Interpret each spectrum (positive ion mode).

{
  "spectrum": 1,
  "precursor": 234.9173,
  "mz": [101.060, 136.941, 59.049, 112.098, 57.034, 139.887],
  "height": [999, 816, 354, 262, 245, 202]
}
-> Neutral losses: H3PO4 to 136.941. The spectrum may be mixed. It comes off at 98 s. Energy setting: 35.

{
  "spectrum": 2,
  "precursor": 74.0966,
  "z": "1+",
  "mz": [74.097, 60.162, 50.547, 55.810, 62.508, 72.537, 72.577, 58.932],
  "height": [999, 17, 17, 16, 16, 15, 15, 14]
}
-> Composition C4H12N+; not identified further. This scan alone may not settle the call. It comes off at 99 s. Energy setting: 35.

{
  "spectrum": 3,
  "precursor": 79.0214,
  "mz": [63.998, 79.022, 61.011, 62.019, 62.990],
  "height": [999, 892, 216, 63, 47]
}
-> [M+H]+ of C2H6OS; probably Dimethyl sulfoxide, C[S+](C)[O-] or a near isomer. It comes off at 101 s. Energy setting: 35.
Structure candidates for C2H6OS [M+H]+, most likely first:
  Dimethyl sulfoxide, C[S+](C)[O-], p=45%
  not listed, p=55%
Peak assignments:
  m/z 61.011 C2H5S+
  m/z 62.990 CH3OS+
  m/z 79.022 C2H7OS+ precursor

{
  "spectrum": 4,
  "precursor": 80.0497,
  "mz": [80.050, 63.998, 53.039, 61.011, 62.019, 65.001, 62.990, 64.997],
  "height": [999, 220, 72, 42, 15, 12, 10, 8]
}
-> Composition C5H6N+; not identified further. This scan alone may not settle the call. It comes off at 101 s. Energy setting: 35.

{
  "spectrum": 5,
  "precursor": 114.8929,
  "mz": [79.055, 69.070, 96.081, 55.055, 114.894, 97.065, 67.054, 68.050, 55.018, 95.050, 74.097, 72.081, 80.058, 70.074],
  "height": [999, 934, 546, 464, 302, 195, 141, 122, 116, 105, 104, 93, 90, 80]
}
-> Unknown. It comes off at 101 s. Energy setting: 35.

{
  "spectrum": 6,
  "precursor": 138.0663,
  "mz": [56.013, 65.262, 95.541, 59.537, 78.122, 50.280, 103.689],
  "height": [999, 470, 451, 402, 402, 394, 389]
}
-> Composition C6H8N3O+; not identified further. This scan alone may not settle the call. Some main peaks are unassigned, so the spectrum may be mixed. It comes off at 103 s. Energy setting: 35.

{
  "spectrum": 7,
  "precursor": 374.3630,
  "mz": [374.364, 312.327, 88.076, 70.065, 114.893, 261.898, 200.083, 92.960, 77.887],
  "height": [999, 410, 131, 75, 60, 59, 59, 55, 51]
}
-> Tentatively 2-[hexadecyl-[2-(2-hydroxyethoxy)ethyl]amino]ethanol, CCCCCCCCCCCCCCCCN(CCO)CCOCCO or a related isomer (C22H47NO3, [M+H]+). It comes off at 103 s. Energy setting: 35.
Structure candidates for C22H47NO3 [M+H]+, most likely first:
  2-[hexadecyl-[2-(2-hydroxyethoxy)ethyl]amino]ethanol, CCCCCCCCCCCCCCCCN(CCO)CCOCCO, p=64%
  not listed, p=36%
Peak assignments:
  m/z 70.065 C4H8N+
  m/z 88.076 C4H10NO+
  m/z 312.327 C20H42NO+
  m/z 374.364 C22H48NO3+ precursor

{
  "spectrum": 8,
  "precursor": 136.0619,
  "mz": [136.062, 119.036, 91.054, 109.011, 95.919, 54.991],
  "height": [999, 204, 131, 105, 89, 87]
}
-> Composition C5H6N5+; not identified further. It comes off at 103 s. Energy setting: 35.

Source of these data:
Organism: Vibrio cholerae
Acquired on: Thermo Fusion Orbitrap
Study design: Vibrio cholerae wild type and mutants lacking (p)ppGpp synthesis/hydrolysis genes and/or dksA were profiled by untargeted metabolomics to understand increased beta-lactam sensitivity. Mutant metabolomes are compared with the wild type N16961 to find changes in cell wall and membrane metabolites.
Sample metadata: method: hilic pos; genotype: wild type; material: bacterial cells; strain: N16961 background; sample source: Bacterial origin
Project: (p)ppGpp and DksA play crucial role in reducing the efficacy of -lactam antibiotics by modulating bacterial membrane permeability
